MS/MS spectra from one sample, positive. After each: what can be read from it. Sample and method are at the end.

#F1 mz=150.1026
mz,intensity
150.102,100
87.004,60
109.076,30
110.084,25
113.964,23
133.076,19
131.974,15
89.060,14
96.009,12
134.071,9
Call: Ion formula C8H12N3+; adduct and structure open. A better scan would help confirm this. Retention 295 s.

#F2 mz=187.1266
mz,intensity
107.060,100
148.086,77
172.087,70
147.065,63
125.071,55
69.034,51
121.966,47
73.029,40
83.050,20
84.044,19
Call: Ion formula C9H19N2S+; adduct and structure open. A better scan would help confirm this. Much of the strong signal is not assigned to this ion. Retention 314 s.

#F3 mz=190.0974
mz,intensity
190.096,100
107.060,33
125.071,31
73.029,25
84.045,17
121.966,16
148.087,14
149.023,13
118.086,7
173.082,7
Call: Mass differences fit C2H2O to 148.087. Low-mass fragments fit 148.087 C8H10N3+, 107.060 C6H7N2+, 84.045 C4H6NO+. Retention 299 s.

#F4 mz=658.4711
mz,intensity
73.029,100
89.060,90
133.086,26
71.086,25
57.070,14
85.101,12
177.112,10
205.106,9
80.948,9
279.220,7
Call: Tentative composition C32H68NO12+. Retention 297 s.
Fragment ions: 57.070 C4H9+; 71.086 C5H11+; 73.029 C3H5O2+; 85.101 C6H13+; 89.060 C4H9O2+; 133.086 C6H13O3+; 177.112 C8H17O4+

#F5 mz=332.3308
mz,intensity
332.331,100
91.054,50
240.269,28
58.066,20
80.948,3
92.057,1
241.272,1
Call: Likely Benzyl-dimethyl-tetradecylammonium, CCCCCCCCCCCCCC[N+](C)(C)Cc1ccccc1 or a close isomer (C23H42N, [M]+). Likely class: Benzene and substituted derivatives. Retention 301 s.
Fragment ions: 58.066 C3H8N+; 91.054 C7H7+; 240.269 C16H34N+ (loss of C7H8); 332.331 C23H42N+ precursor
Ranked candidates for C23H42N [M]+: Benzyl-dimethyl-tetradecylammonium, CCCCCCCCCCCCCC[N+](C)(C)Cc1ccccc1 86%; not listed 14%

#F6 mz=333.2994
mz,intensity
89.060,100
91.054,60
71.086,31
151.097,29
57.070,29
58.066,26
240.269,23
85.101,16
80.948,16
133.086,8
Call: [M+H]+ of C19H40O4; a weak lead is 2-[2-(2-tridecoxyethoxy)ethoxy]ethanol, CCCCCCCCCCCCCOCCOCCOCCO or something close to it. Retention 313 s.
Fragment ions: 57.070 C4H9+; 71.086 C5H11+; 85.101 C6H13+; 91.054 C7H7+; 151.097 C6H15O4+
Ranked candidates for C19H40O4 [M+H]+: 2-[2-(2-tridecoxyethoxy)ethoxy]ethanol, CCCCCCCCCCCCCOCCOCCOCCO 56%; 2-[2-[2-(11-methyldodecoxy)ethoxy]ethoxy]ethanol, CC(C)CCCCCCCCCCOCCOCCOCCO 6%; not listed 38%

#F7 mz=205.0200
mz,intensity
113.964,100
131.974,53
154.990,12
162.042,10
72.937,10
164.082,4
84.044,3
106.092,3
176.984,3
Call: Likely inorganic or metal-containing ion. Retention 304 s.

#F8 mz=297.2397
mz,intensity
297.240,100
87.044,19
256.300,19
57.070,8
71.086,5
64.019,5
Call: Likely 2-(2-dodecoxyethoxy)ethanol, CCCCCCCCCCCCOCCOCCO or a close isomer (C16H34O3, [M+Na]+). This ion alone may not settle the call. Retention 297 s.
Fragment ions: 57.070 C4H9+; 71.086 C5H11+; 87.044 C4H7O2+; 297.240 C16H34NaO3+ precursor

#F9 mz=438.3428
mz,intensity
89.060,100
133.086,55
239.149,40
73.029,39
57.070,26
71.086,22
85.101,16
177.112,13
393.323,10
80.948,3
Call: Likely formula C22H44O7 ([M+NH4]+, ion C22H48NO7+). Retention 305 s.
Fragment ions: 57.070 C4H9+; 71.086 C5H11+; 73.029 C3H5O2+; 85.101 C6H13+; 89.060 C4H9O2+; 133.086 C6H13O3+; 177.112 C8H17O4+; 239.149 C10H23O6+; 393.323 C21H45O6+ (loss of CH3NO)

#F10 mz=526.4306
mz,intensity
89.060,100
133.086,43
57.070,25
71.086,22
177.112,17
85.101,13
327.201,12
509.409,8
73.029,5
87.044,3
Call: Likely CCCCCCCCCCCCCOCCOCCOCCOCCOCCOCCOCCO or a close isomer (C27H56O8, [M+NH4]+). Likely class: Organooxygen compounds. Retention 309 s.
Fragment ions: 57.070 C4H9+; 71.086 C5H11+; 73.029 C3H5O2+; 85.101 C6H13+; 327.201 C14H31O8+
Ranked candidates for C27H56O8 [M+NH4]+: CCCCCCCCCCCCCOCCOCCOCCOCCOCCOCCOCCO 70%; CC(C)CCCCCCCCCCOCCOCCOCCOCCOCCOCCOCCO 4%; not listed 26%

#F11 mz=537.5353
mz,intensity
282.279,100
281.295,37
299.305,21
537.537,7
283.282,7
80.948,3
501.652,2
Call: [M+H]+ of C34H68N2O2; a weak lead is N-[2-(hexadecanoylamino)ethyl]hexadecanamide, CCCCCCCCCCCCCCCC(=O)NCCNC(=O)CCCCCCCCCCCCCCC or something close to it. Retention 292 s.
Fragment ions: 281.295 C18H37N2+; 282.279 C18H36NO+; 299.305 C18H39N2O+; 537.537 C34H69N2O2+ precursor
Ranked candidates for C34H68N2O2 [M+H]+: N-[2-(hexadecanoylamino)ethyl]hexadecanamide, CCCCCCCCCCCCCCCC(=O)NCCNC(=O)CCCCCCCCCCCCCCC 68%; not listed 32%

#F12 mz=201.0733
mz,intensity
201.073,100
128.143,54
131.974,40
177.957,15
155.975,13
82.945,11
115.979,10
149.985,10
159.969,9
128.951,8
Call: Likely inorganic or metal-containing ion. Retention 306 s.

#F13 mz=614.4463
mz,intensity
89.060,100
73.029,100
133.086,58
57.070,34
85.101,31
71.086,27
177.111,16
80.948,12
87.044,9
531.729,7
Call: Tentative composition C30H64NO11+. The call may need more than this one scan. Retention 299 s.
Fragment ions: 57.070 C4H9+; 71.086 C5H11+; 73.029 C3H5O2+; 85.101 C6H13+; 87.044 C4H7O2+; 89.060 C4H9O2+; 133.086 C6H13O3+; 177.111 C8H17O4+

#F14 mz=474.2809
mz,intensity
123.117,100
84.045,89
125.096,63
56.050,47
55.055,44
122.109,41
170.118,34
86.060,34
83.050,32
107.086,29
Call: Likely formula C22H36N2O8 ([M+NH4]+, ion C22H40N3O8+). This ion alone may not settle the call. Retention 292 s.
Fragment ions: 55.055 C4H7+; 56.050 C3H6N+; 83.050 C5H7O+; 84.045 C4H6NO+; 86.060 C4H8NO+; 107.086 C8H11+; 123.117 C9H15+; 125.096 C8H13O+; 170.118 C9H16NO2+

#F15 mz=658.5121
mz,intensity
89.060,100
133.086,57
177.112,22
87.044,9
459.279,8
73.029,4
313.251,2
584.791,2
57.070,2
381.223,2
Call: Likely formula C33H68O11 ([M+NH4]+, ion C33H72NO11+). Likely class: Organooxygen compounds. Retention 303 s.
Fragment ions: 73.029 C3H5O2+; 87.044 C4H7O2+; 89.060 C4H9O2+; 133.086 C6H13O3+; 177.112 C8H17O4+; 459.279 C20H43O11+
Ranked candidates for C33H68O11 [M+NH4]+: C13-Alcohol-10-ethoxylate, CCCCCCCCCCCCCOCCOCCOCCOCCOCCOCCOCCOCCOCCOCCO 23%; CCCCCCCCCCCC(C)OCCOCCOCCOCCOCCOCCOCCOCCOCCOCCO 20%; CC(C)CCCCCCCCCCOCCOCCOCCOCCOCCOCCOCCOCCOCCOCCO 5%; not listed 52%

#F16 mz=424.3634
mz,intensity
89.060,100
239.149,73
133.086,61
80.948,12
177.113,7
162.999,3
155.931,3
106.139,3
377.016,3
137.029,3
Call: Likely Laureth-5, CCCCCCCCCCCCOCCOCCOCCOCCOCCO or a close isomer (C22H46O6, [M+NH4]+). Retention 293 s.
Fragment ions: 239.149 C10H23O6+
Ranked candidates for C22H46O6 [M+NH4]+: Laureth-5, CCCCCCCCCCCCOCCOCCOCCOCCOCCO 48%; CCCCCCCCCCC(C)OCCOCCOCCOCCOCCO 17%; CCCCCCCCCC(CC)OCCOCCOCCOCCOCCO 9%; CCCCCCCC(CCCC)OCCOCCOCCOCCOCCO 4%; not listed 22%

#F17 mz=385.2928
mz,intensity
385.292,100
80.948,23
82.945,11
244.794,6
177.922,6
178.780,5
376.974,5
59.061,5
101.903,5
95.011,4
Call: Ion formula C20H42NaO5+; adduct and structure open. This ion alone may not settle the call. Retention 298 s.

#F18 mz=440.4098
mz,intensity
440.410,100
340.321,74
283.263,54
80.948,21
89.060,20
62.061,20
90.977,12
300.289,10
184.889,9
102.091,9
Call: Tentative composition C27H54NO3+. Retention 301 s.
Fragment ions: 62.061 C2H8NO+; 102.091 C5H12NO+; 283.263 C18H35O2+; 300.289 C18H38NO2+; 340.321 C21H42NO2+; 440.410 C27H54NO3+ precursor

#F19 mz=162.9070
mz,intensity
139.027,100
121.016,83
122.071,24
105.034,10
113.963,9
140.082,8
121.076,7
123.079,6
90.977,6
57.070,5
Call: No confident match or formula. Retention 317 s.

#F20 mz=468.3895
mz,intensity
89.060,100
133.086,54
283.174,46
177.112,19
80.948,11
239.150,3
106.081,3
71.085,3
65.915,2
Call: Likely formula C24H50O7 ([M+NH4]+, ion C24H54NO7+). Retention 292 s.
Fragment ions: 283.174 C12H27O7+
Ranked candidates for C24H50O7 [M+NH4]+: Hexaethylene glycol monododecyl ether, CCCCCCCCCCCCOCCOCCOCCOCCOCCOCCO 15%; CCCCCCCCCCC(C)OCCOCCOCCOCCOCCOCCO (in silico) 5%; CCCCCCCC(CCCC)OCCOCCOCCOCCOCCOCCO 4%; not listed 76%

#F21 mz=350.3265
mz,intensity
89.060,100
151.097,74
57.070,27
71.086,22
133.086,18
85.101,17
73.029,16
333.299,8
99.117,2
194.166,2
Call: [M+NH4]+ of C19H40O4; a weak lead is 2-[2-(2-tridecoxyethoxy)ethoxy]ethanol, CCCCCCCCCCCCCOCCOCCOCCO or something close to it. Retention 314 s.
Fragment ions: 57.070 C4H9+; 71.086 C5H11+; 73.029 C3H5O2+; 85.101 C6H13+; 151.097 C6H15O4+; 333.299 C19H41O4+ (loss of NH3)
Ranked candidates for C19H40O4 [M+NH4]+: 2-[2-(2-tridecoxyethoxy)ethoxy]ethanol, CCCCCCCCCCCCCOCCOCCOCCO 58%; 2-[2-[2-(11-methyldodecoxy)ethoxy]ethoxy]ethanol, CC(C)CCCCCCCCCCOCCOCCOCCO 7%; not listed 35%

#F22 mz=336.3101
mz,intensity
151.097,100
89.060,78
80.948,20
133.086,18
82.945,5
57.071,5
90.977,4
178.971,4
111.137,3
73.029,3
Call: Likely Triethylene Glycol Monododecyl Ether, CCCCCCCCCCCCOCCOCCOCCO or a close isomer (C18H38O4, [M+NH4]+). Retention 293 s.
Fragment ions: 57.071 C4H9+; 151.097 C6H15O4+
Ranked candidates for C18H38O4 [M+NH4]+: Triethylene Glycol Monododecyl Ether, CCCCCCCCCCCCOCCOCCOCCO 77%; 2-[2-(2-dodecan-2-yloxyethoxy)ethoxy]ethanol, CCCCCCCCCCC(C)OCCOCCOCCO 5%; 2-[2-(2-dodecan-3-yloxyethoxy)ethoxy]ethanol, CCCCCCCCCC(CC)OCCOCCOCCO 4%; not listed 14%

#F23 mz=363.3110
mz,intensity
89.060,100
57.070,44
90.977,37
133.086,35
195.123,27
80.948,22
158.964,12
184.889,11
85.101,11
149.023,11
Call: [M+H]+ of C20H42O5; a weak lead is 3,6,9,12-Tetraoxatetracosan-1-ol, CCCCCCCCCCCCOCCOCCOCCOCCO or something close to it. Retention 298 s.
Fragment ions: 57.070 C4H9+; 85.101 C6H13+; 195.123 C8H19O5+
Ranked candidates for C20H42O5 [M+H]+: 3,6,9,12-Tetraoxatetracosan-1-ol, CCCCCCCCCCCCOCCOCCOCCOCCO 59%; 2-[2-[2-[2-(3-methylundecoxy)ethoxy]ethoxy]ethoxy]ethanol, CCCCCCCCC(C)CCOCCOCCOCCOCCO 4%; 2-[2-[2-[2-(5-methylundecoxy)ethoxy]ethoxy]ethoxy]ethanol, CCCCCCC(C)CCCCOCCOCCOCCOCCO 3%; not listed 34%

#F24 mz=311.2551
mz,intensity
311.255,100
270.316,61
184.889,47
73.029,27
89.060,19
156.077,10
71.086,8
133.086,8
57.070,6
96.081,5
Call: Low-mass fragments fit 133.086 C6H13O3+, 96.081 C6H10N+, 89.060 C4H9O2+, 73.029 C3H5O2+, 71.086 C5H11+, 57.070 C4H9+. Retention 310 s.

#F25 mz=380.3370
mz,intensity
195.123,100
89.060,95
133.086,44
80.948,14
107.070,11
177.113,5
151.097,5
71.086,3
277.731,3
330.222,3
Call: [M+NH4]+ of C20H42O5; a weak lead is 3,6,9,12-Tetraoxatetracosan-1-ol, CCCCCCCCCCCCOCCOCCOCCOCCO or something close to it. Retention 293 s.
Fragment ions: 107.070 C4H11O3+; 151.097 C6H15O4+; 195.123 C8H19O5+
Ranked candidates for C20H42O5 [M+NH4]+: 3,6,9,12-Tetraoxatetracosan-1-ol, CCCCCCCCCCCCOCCOCCOCCOCCO 69%; 2-[2-[2-(2-dodecan-2-yloxyethoxy)ethoxy]ethoxy]ethanol, CCCCCCCCCCC(C)OCCOCCOCCOCCO 9%; 2-[2-[2-(2-dodecan-3-yloxyethoxy)ethoxy]ethoxy]ethanol, CCCCCCCCCC(CC)OCCOCCOCCOCCO 6%; not listed 16%

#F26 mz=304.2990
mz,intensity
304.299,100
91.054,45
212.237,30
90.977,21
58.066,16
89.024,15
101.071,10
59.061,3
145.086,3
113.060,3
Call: Likely Benzododecinium, CCCCCCCCCCCC[N+](C)(C)Cc1ccccc1 or a close isomer (C21H38N, [M]+). Retention 299 s.
Fragment ions: 58.066 C3H8N+; 91.054 C7H7+; 212.237 C14H30N+ (loss of C7H8); 304.299 C21H38N+ precursor
Ranked candidates for C21H38N [M]+: Benzododecinium, CCCCCCCCCCCC[N+](C)(C)Cc1ccccc1 72%; not listed 28%

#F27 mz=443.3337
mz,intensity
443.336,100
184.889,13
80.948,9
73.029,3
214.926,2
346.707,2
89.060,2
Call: Low-mass fragments fit 89.060 C4H9O2+, 73.029 C3H5O2+. Retention 307 s.

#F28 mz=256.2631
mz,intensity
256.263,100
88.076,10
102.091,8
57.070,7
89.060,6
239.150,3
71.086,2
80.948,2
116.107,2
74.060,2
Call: Likely Palmitamide, CCCCCCCCCCCCCCCC(N)=O or a close isomer (C16H33NO, [M+H]+). Retention 313 s.
Fragment ions: 57.070 C4H9+; 71.086 C5H11+; 74.060 C3H8NO+; 88.076 C4H10NO+; 102.091 C5H12NO+; 116.107 C6H14NO+; 256.263 C16H34NO+ precursor
Ranked candidates for C16H33NO [M+H]+: Palmitamide, CCCCCCCCCCCCCCCC(N)=O 86%; not listed 14%

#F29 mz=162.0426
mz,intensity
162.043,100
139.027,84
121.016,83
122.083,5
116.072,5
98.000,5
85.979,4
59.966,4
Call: Reads as calcium adduct ion (CaC2H10N4O2+). Retention 295 s.

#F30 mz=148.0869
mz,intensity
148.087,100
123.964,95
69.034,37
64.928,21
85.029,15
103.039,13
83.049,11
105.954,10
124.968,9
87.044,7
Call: Ion formula C8H10N3+; adduct and structure open. A better scan would help confirm this. Much of the strong signal is not assigned to this ion. Retention 309 s.

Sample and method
Acquired on: Q Exactive
Sample: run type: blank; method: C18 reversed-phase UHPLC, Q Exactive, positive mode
Project: EMP 500 Metabolomics
Tags: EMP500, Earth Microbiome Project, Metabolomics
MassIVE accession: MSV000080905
